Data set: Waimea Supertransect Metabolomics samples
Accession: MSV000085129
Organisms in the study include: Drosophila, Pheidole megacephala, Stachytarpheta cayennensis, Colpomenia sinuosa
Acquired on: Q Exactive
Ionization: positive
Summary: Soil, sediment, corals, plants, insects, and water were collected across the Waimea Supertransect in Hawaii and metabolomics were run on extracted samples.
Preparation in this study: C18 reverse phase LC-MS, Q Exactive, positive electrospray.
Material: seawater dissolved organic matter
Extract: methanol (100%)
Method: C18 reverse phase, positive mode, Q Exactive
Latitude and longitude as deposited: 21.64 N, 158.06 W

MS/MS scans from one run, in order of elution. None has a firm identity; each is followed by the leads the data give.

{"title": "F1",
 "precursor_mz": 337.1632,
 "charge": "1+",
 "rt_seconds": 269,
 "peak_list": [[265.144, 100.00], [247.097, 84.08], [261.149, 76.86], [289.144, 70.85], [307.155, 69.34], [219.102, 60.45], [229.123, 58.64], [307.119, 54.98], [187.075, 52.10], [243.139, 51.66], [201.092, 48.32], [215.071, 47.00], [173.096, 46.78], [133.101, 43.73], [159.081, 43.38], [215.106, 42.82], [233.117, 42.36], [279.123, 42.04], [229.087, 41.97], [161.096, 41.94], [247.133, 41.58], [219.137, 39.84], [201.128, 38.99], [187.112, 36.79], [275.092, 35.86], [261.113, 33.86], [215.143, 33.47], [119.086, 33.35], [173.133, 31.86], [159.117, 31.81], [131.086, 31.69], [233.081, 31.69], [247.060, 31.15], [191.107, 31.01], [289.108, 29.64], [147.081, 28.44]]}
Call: Best ion formula, uncertain: C18H25O6+. This scan alone may not settle the call.
Peak assignments: 119.086 C9H11+ | 131.086 C10H11+ | 133.101 C10H13+ | 147.081 C10H11O+ | 159.081 C11H11O+ | 159.117 C12H15+ | 161.096 C11H13O+ | 173.096 C12H13O+ | 173.133 C13H17+ | 187.075 C12H11O2+ | 187.112 C13H15O+ | 191.107 C12H15O2+ | 201.092 C13H13O2+ | 201.128 C14H17O+ | 215.106 C14H15O2+ | 215.143 C15H19O+ | 219.102 C13H15O3+ | 229.123 C15H17O2+ | 233.081 C13H13O4+ | 233.117 C14H17O3+ | 243.139 C16H19O2+ | 247.097 C14H15O4+ | 247.133 C15H19O3+ | 261.113 C15H17O4+ | 261.149 C16H21O3+ | 265.144 C15H21O4+ | 275.092 C15H15O5+ | 279.123 C15H19O5+ | 289.108 C16H17O5+ | 289.144 C17H21O4+ | 307.119 C16H19O6+ | 307.155 C17H23O5+

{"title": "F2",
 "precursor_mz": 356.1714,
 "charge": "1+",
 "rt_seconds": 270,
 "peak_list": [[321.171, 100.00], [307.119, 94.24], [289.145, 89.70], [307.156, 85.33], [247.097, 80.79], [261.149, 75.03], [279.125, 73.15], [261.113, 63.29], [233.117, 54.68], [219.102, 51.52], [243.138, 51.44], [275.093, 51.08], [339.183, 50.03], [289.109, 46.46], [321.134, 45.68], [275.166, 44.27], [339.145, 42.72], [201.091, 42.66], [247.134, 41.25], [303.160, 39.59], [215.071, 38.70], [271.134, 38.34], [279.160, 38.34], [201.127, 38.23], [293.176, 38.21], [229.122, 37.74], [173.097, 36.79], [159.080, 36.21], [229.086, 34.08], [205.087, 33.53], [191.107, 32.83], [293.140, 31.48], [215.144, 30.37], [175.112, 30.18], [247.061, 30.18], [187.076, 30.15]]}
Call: C17H26NO7+; most likely C17H22O7 as [M+NH4]+. No structure assigned.
Peak assignments: 159.080 C11H11O+ | 173.097 C12H13O+ | 175.112 C12H15O+ | 187.076 C12H11O2+ | 191.107 C12H15O2+ | 201.127 C14H17O+ | 205.087 C12H13O3+ | 215.144 C15H19O+ | 219.102 C13H15O3+ | 229.086 C14H13O3+ | 229.122 C15H17O2+ | 233.117 C14H17O3+ | 243.138 C16H19O2+ | 247.097 C14H15O4+ | 247.134 C15H19O3+ | 261.113 C15H17O4+ | 261.149 C16H21O3+ | 275.093 C15H15O5+ | 279.125 C15H19O5+ | 279.160 C16H23O4+ | 289.109 C16H17O5+ | 293.140 C16H21O5+ | 307.119 C16H19O6+ | 321.134 C17H21O6+ | 339.145 C17H23O7+

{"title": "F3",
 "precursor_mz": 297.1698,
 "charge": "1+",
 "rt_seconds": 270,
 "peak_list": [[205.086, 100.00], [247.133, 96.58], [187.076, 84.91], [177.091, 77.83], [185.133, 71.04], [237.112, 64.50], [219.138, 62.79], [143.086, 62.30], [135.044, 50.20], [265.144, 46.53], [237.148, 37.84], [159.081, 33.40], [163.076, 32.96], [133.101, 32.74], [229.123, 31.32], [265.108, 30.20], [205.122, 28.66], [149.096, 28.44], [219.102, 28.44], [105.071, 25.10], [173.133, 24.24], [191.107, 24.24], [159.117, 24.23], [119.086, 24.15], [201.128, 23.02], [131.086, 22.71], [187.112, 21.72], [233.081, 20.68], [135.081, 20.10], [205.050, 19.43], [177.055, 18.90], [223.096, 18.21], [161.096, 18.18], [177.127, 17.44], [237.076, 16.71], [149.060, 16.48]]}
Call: The ion is C16H25O5+.
Peak assignments: 105.071 C8H9+ | 119.086 C9H11+ | 131.086 C10H11+ | 133.101 C10H13+ | 135.044 C8H7O2+ | 135.081 C9H11O+ | 143.086 C11H11+ | 149.060 C9H9O2+ | 149.096 C10H13O+ | 159.081 C11H11O+ | 159.117 C12H15+ | 161.096 C11H13O+ | 163.076 C10H11O2+ | 173.133 C13H17+ | 177.091 C11H13O2+ | 177.127 C12H17O+ | 185.133 C14H17+ | 187.112 C13H15O+ | 191.107 C12H15O2+ | 201.128 C14H17O+ | 205.122 C13H17O2+ | 219.102 C13H15O3+ | 219.138 C14H19O2+ | 229.123 C15H17O2+ | 237.112 C13H17O4+ | 247.133 C15H19O3+ | 265.144 C15H21O4+

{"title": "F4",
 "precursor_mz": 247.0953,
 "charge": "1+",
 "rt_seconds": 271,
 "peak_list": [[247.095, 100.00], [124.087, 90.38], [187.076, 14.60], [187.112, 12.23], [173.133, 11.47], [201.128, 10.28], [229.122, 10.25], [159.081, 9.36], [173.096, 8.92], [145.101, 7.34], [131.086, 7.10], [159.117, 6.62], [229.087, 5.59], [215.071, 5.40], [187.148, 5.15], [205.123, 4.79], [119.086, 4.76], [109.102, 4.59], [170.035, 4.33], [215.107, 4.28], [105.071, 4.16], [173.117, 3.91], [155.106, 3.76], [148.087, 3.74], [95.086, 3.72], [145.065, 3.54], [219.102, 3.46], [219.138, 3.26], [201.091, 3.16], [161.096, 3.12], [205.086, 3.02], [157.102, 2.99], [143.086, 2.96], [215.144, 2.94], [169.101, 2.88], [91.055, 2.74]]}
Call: Precursor loses C2H4O2 to 187.076. By mass alone: 159.117 C12H15+, 145.101 C11H13+, 131.086 C10H11+, 119.086 C9H11+, 109.102 C8H13+. No confident formula. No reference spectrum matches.

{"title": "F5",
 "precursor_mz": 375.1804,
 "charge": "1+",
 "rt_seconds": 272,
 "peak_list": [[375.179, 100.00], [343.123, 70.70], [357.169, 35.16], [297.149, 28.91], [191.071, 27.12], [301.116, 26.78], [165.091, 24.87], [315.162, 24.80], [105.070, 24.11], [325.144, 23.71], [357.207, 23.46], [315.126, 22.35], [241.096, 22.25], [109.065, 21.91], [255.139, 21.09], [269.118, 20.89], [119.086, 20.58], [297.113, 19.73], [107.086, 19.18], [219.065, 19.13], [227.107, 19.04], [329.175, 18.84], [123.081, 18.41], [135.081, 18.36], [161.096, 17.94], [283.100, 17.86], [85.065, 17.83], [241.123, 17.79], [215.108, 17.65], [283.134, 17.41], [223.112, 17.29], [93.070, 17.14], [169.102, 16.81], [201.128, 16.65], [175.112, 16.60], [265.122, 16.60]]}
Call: C21H27O6+; most likely C21H26O6 as [M+H]+. No structure assigned.
Peak assignments: 85.065 C5H9O+ | 93.070 C7H9+ | 105.070 C8H9+ | 107.086 C8H11+ | 109.065 C7H9O+ | 119.086 C9H11+ | 123.081 C8H11O+ | 135.081 C9H11O+ | 161.096 C11H13O+ | 165.091 C10H13O2+ | 169.102 C13H13+ | 175.112 C12H15O+ | 191.071 C11H11O3+ | 201.128 C14H17O+ | 215.108 C14H15O2+ | 219.065 C12H11O4+ | 223.112 C16H15O+ | 227.107 C15H15O2+ | 241.123 C16H17O2+ | 255.139 C17H19O2+ | 265.122 C18H17O2+ | 269.118 C17H17O3+ | 283.134 C18H19O3+ | 297.113 C18H17O4+ | 297.149 C19H21O3+ | 315.162 C19H23O4+ | 325.144 C20H21O4+ | 329.175 C20H25O4+ | 357.169 C21H25O5+ | 375.179 C21H27O6+ (precursor)
Chance of each structure for C21H26O6 [M+H]+: COC1=C(C)C2=CC(=O)OC3CC4C(C)CC(O)C(=O)C4(C)C(C1=O)C23C (0.30) | COC1=CC(C)C2CC3OC(=O)C4C(C)=C(OC)C(=O)C(C2(C)C1=O)C34C (0.12) | COC1=CC(C)C2CC3OC(=O)CC4C(C)=C(O)C(=O)C(C2(C)C1=O)C34C (0.05) | COC1=CC(C)C2CC3OC(=O)CC4C(C)=C(OC)C(=O)C(C34)C2(C)C1=O (0.04) | something else (0.49)

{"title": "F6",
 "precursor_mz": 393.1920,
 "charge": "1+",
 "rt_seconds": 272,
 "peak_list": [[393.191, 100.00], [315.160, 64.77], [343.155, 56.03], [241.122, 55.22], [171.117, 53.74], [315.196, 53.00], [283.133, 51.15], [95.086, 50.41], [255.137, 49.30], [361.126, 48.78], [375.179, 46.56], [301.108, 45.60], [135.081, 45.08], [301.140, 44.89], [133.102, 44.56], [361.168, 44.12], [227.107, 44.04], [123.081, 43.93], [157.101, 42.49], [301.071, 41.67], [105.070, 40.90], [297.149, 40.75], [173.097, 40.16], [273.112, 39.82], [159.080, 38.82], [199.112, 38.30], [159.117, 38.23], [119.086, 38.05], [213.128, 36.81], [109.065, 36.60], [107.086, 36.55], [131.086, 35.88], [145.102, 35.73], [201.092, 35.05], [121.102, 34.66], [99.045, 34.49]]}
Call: Best ion formula, uncertain: C21H29O7+.
Peak assignments: 95.086 C7H11+ | 99.045 C5H7O2+ | 105.070 C8H9+ | 107.086 C8H11+ | 109.065 C7H9O+ | 119.086 C9H11+ | 121.102 C9H13+ | 123.081 C8H11O+ | 131.086 C10H11+ | 133.102 C10H13+ | 135.081 C9H11O+ | 145.102 C11H13+ | 157.101 C12H13+ | 159.080 C11H11O+ | 159.117 C12H15+ | 171.117 C13H15+ | 173.097 C12H13O+ | 199.112 C14H15O+ | 201.092 C13H13O2+ | 213.128 C15H17O+ | 227.107 C15H15O2+ | 241.122 C16H17O2+ | 273.112 C16H17O4+ | 283.133 C18H19O3+ | 297.149 C19H21O3+ | 315.160 C19H23O4+ | 315.196 C20H27O3+ | 343.155 C20H23O5+ | 393.191 C21H29O7+ (precursor)

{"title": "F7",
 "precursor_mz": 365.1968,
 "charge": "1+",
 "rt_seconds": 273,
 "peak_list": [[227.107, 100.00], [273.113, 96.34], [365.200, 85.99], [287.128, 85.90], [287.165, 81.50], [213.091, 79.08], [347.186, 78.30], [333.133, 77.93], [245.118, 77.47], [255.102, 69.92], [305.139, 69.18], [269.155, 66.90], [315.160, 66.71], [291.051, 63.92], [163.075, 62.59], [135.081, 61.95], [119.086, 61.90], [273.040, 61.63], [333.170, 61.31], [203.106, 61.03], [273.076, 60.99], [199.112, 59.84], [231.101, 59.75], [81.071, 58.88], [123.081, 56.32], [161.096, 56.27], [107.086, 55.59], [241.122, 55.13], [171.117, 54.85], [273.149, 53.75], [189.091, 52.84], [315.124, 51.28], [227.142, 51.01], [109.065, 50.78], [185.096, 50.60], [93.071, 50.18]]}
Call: The ion is C20H29O6+.
Peak assignments: 81.071 C6H9+ | 93.071 C7H9+ | 107.086 C8H11+ | 109.065 C7H9O+ | 119.086 C9H11+ | 123.081 C8H11O+ | 135.081 C9H11O+ | 161.096 C11H13O+ | 163.075 C10H11O2+ | 171.117 C13H15+ | 185.096 C13H13O+ | 189.091 C12H13O2+ | 199.112 C14H15O+ | 203.106 C13H15O2+ | 231.101 C14H15O3+ | 245.118 C15H17O3+ | 269.155 C18H21O2+ | 273.149 C17H21O3+ | 287.128 C17H19O4+ | 287.165 C18H23O3+ | 305.139 C17H21O5+ | 315.160 C19H23O4+ | 333.170 C19H25O5+ | 347.186 C20H27O5+ | 365.200 C20H29O6+ (precursor)

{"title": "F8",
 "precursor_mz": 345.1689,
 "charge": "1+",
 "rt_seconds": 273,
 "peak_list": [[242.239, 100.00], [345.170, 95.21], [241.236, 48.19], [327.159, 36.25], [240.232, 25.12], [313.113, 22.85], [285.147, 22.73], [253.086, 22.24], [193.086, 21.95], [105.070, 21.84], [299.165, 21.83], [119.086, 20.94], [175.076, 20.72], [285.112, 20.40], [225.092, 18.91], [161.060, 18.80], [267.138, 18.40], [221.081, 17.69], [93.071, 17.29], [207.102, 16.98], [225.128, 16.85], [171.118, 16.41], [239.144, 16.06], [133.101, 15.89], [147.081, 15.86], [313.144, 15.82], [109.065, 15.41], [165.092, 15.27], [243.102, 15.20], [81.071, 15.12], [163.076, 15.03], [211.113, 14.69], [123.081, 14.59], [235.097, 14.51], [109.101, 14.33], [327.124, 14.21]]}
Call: Best ion formula, uncertain: C20H25O5+.
Peak assignments: 81.071 C6H9+ | 93.071 C7H9+ | 105.070 C8H9+ | 109.065 C7H9O+ | 109.101 C8H13+ | 119.086 C9H11+ | 123.081 C8H11O+ | 133.101 C10H13+ | 147.081 C10H11O+ | 161.060 C10H9O2+ | 163.076 C10H11O2+ | 165.092 C10H13O2+ | 171.118 C13H15+ | 175.076 C11H11O2+ | 193.086 C11H13O3+ | 207.102 C12H15O3+ | 211.113 C15H15O+ | 221.081 C12H13O4+ | 225.092 C15H13O2+ | 225.128 C16H17O+ | 235.097 C13H15O4+ | 239.144 C17H19O+ | 243.102 C15H15O3+ | 267.138 C18H19O2+ | 285.112 C17H17O4+ | 299.165 C19H23O3+ | 313.144 C19H21O4+ | 327.159 C20H23O4+ | 345.170 C20H25O5+ (precursor)
